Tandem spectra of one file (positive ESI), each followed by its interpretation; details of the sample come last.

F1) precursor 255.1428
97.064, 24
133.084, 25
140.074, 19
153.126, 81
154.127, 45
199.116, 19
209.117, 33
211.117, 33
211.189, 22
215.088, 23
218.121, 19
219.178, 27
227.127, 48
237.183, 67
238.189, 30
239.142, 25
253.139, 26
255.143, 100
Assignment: Not annotated. Elutes at 331 s.

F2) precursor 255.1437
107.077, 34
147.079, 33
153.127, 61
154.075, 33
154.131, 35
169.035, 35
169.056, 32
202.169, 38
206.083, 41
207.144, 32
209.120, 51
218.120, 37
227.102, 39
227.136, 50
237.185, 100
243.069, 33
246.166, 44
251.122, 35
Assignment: No confident match or formula. Elutes at 332 s.

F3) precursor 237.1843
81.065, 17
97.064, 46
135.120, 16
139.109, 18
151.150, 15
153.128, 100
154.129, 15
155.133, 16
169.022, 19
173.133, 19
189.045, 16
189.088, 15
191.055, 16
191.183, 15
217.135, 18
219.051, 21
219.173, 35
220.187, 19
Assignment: Ion formula C15H25O2+; adduct and structure open. Much of the strong signal is not assigned to this ion. Elutes at 332 s.

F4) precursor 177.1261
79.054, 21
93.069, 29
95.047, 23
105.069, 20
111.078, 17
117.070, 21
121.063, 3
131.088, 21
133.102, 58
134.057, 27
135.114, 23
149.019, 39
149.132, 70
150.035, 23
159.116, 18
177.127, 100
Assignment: Ion formula probably C12H17O+. Elutes at 332 s.
Possible structures for C12H20O3 [M+H-2H2O]+ (probability): Dihydrojasmonic Acid, CCCCCC1C(=O)CCC1CC(=O)O: 0.11 | not listed: 0.89
Peak assignments: 177.127 C12H17O+ precursor | 159.116 C12H15+ | 149.132 C11H17+ | 133.102 C10H13+ | 117.070 C9H9+ | 105.069 C8H9+ | 93.069 C7H9+ | 79.054 C6H7+

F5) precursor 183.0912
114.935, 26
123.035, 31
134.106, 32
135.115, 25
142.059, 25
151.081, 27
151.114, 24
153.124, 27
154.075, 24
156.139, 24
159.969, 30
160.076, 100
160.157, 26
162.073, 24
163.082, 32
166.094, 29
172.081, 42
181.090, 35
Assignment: Unassigned. Elutes at 333 s.

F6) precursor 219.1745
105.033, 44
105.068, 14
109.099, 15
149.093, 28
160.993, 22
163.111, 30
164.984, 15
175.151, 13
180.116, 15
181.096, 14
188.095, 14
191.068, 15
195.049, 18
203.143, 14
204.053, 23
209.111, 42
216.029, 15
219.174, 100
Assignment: Ion formula probably C15H23O+. Much of the strong signal is not assigned to this ion. Elutes at 336 s.

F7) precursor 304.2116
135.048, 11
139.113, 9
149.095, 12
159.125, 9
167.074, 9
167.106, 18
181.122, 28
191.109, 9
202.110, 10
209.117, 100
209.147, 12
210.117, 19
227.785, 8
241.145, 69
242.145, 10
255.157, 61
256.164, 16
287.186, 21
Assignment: Ion formula probably C15H30NO5+. This scan alone may not settle the call. Elutes at 339 s.
Peak assignments: 287.186 C15H27O5+ | 255.157 C14H23O4+ | 241.145 C13H21O4+ | 209.117 C12H17O3+ | 167.106 C10H15O2+ | 149.095 C10H13O+ | 139.113 C9H15O+

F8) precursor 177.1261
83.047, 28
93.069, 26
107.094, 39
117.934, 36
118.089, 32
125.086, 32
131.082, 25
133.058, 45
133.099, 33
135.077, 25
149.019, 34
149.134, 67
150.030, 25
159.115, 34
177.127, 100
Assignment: Ion formula C12H17O+; adduct and structure open. This scan alone may not settle the call. Much of the strong signal is not assigned to this ion. Elutes at 341 s.

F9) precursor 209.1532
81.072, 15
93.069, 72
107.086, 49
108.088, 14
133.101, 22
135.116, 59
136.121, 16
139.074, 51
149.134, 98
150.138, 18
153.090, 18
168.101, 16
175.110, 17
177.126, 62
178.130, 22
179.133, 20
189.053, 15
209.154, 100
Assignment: Ion formula C13H21O2+; adduct and structure open. Elutes at 343 s.

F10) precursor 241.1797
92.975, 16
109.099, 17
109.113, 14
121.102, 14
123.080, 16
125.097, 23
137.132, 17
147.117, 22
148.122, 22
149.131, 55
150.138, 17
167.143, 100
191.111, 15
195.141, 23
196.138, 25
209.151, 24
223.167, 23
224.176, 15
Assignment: Ion formula C14H25O3+; adduct and structure open. Elutes at 343 s.

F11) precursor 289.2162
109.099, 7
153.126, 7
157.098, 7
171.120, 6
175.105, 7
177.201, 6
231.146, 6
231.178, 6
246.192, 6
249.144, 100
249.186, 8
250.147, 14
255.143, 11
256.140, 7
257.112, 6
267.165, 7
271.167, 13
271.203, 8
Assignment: Ion formula C19H29O2+; adduct and structure open. This scan alone may not settle the call. Much of the strong signal is not assigned to this ion. Elutes at 343 s.

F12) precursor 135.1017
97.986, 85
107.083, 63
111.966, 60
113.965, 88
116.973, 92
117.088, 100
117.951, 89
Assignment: Ion formula probably C6H15O3+. Much of the strong signal is not assigned to this ion. Elutes at 345 s.

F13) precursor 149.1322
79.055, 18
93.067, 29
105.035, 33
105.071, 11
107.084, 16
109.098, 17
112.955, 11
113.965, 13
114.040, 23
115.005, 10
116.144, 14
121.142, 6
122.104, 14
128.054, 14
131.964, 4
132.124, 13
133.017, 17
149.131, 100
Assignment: Mass differences fit C3H6 to 107.084. Fragments with one fitting formula: 105.071 C8H9+, 79.055 C6H7+. Elutes at 345 s.

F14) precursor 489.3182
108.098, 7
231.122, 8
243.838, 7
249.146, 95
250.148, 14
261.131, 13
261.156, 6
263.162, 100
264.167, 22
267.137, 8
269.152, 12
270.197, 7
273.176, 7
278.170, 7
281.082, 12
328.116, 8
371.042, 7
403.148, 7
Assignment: Ion C27H46NaO6+, likely [M+Na]+ of C27H46O6; structure open. This ion alone may not settle the call. Elutes at 346 s.
Peak assignments: 269.152 C16H22NaO2+ | 249.146 C13H22NaO3+

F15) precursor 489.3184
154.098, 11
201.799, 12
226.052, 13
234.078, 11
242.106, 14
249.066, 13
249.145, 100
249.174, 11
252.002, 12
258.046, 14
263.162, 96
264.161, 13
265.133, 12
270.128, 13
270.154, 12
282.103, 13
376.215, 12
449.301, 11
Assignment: Ion C27H46NaO6+, likely [M+Na]+ of C27H46O6; structure open. This ion alone may not settle the call. Elutes at 347 s.
Peak assignments: 249.145 C13H22NaO3+

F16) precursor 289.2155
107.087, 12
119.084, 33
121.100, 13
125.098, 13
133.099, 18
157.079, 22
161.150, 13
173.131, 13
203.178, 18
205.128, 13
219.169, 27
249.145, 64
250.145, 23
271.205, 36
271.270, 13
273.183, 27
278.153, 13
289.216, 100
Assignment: Ion formula probably C19H29O2+. Much of the strong signal is not assigned to this ion. Elutes at 348 s.

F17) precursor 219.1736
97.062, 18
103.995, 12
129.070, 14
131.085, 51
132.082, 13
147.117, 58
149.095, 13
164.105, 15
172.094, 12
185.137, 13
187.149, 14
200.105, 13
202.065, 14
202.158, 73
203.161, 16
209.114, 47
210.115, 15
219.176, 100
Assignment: Ion formula C15H23O+; adduct and structure open. This scan alone may not settle the call. Much of the strong signal is not assigned to this ion. Elutes at 349 s.

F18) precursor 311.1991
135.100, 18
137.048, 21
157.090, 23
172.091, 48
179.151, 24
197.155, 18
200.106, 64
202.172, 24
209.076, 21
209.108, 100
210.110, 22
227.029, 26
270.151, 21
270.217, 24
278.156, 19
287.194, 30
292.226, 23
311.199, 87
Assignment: Ion formula C19H28NaO2+; adduct and structure open. This ion alone may not settle the call. Much of the strong signal is not assigned to this ion. Elutes at 349 s.

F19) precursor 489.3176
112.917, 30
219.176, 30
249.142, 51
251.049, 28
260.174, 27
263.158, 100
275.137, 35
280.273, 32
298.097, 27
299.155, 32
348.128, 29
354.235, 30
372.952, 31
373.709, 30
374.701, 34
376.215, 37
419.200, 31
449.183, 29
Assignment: Ion formula probably C27H46NaO6+. This ion alone may not settle the call. Much of the strong signal is not assigned to this ion. Elutes at 349 s.

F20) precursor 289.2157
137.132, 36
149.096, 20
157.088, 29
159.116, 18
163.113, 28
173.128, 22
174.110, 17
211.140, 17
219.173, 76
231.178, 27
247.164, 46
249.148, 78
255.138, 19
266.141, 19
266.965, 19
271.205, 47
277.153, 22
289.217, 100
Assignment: Ion formula probably C19H29O2+. Much of the strong signal is not assigned to this ion. Elutes at 350 s.

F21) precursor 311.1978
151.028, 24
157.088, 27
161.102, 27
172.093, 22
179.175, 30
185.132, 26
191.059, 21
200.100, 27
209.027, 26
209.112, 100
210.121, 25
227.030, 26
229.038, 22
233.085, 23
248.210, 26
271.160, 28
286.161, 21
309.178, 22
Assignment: Ion formula C19H28NaO2+; adduct and structure open. This ion alone may not settle the call. Much of the strong signal is not assigned to this ion. Elutes at 352 s.

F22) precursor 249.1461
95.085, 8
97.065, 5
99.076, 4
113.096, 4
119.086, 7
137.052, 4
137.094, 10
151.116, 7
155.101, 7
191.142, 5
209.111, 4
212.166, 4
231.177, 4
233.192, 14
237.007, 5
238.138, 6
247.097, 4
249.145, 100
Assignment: Ion formula C13H22NaO3+; adduct and structure open. This ion alone may not settle the call. Elutes at 353 s.

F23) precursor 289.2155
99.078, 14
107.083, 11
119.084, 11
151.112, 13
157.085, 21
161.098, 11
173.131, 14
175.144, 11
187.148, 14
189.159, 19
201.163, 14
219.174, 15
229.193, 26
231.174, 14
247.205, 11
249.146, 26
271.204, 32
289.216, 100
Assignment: Ion formula C19H29O2+; adduct and structure open. Elutes at 353 s.

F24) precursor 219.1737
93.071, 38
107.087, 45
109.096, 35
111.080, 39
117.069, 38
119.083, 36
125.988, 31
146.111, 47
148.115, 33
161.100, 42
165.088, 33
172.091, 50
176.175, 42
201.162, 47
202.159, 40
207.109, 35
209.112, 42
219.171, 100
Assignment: Mass differences fit H2O to 201.162. Fragments with one fitting formula: 93.071 C7H9+. Elutes at 353 s.

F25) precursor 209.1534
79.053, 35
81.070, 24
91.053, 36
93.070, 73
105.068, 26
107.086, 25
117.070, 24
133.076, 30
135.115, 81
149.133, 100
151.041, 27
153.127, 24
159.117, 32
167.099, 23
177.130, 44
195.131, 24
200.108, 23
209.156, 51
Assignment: Mass differences fit C2H4O2 to 149.133. Fragments with one fitting formula: 149.133 C11H17+, 107.086 C8H11+, 93.070 C7H9+, 81.070 C6H9+. Elutes at 354 s.

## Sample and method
Source given for the study: Homo sapiens
Acquired on: maXis
Method: UPLC-Q-TOF maXis positive mode
Material: personal beauty product
Dataset: Personal Beauty products used during T0 and T7-T9
